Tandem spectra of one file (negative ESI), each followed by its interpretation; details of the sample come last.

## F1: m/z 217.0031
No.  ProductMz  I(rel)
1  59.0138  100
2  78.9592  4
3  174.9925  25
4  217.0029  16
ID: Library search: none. Tentative formulas, best first: C4H11O6P2- (62% of fragment height). Losses from the precursor: C2H2O to 174.9925. Low-mass fragments fit 59.0138 C2H3O2-. Eluted at 527 s. CE 77.

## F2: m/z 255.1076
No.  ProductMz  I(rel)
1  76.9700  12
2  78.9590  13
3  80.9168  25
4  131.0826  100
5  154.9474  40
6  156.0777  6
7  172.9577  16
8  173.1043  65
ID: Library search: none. Formula: undetermined. Low-mass fragments fit 173.1043 C6H13N4O2-, 156.0777 C6H10N3O2-, 131.0826 C5H11N2O2-. The spectrum may be mixed. Eluted at 527 s. CE 77.

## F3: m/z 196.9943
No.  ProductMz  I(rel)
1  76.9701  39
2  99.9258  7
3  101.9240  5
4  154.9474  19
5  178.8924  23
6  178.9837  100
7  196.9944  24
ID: Reads as inorganic or metal-containing ion. (p = 0.80). Eluted at 528 s. CE 77.

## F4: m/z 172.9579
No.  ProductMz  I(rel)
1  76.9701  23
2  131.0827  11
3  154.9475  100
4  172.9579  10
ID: Reads as inorganic or metal-containing ion. (p = 0.80). Eluted at 528 s. CE 77.

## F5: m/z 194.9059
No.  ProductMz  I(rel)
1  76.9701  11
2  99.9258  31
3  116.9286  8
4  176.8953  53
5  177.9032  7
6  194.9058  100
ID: Reads as inorganic or metal-containing ion. (p = 0.80). Eluted at 528 s. CE 77.

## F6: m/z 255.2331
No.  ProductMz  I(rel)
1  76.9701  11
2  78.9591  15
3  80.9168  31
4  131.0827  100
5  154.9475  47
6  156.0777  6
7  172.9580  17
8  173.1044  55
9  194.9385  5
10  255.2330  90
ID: Best ion formula, uncertain: C16H31O2-. Much of the strong signal is not assigned to this ion. The spectrum may be mixed. Eluted at 528 s. CE 77.

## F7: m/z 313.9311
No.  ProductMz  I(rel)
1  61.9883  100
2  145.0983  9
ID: Reads as inorganic or metal-containing ion. A better scan would help confirm this. (p = 0.78). Eluted at 529 s. CE 77.

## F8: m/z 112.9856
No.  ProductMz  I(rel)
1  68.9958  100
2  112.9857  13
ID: Likely Trifluoroacetic acid, O=C(O)C(F)(F)F (C2HF3O2, [M-H]-). Likely class: Carboxylic acids and derivatives. (p = 0.82). Eluted at 529 s. CE 77.
Chance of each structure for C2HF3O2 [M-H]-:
Trifluoroacetic acid, O=C(O)C(F)(F)F (0.82)
other (0.18)
Peaks:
68.9958 CF3- (loss of CO2)
112.9857 C2F3O2- (precursor)

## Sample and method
Organism: Mus musculus
Acquired on: Thermo orbitrap exploris 240
Material: differentiated brown adipocytes
Time: 6 h
Genotype: MBC knockout
Treatment: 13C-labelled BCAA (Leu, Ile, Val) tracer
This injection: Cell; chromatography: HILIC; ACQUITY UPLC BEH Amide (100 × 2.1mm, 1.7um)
Title: 13C BCAA tracing in differentiated brown adipocyte
Accession: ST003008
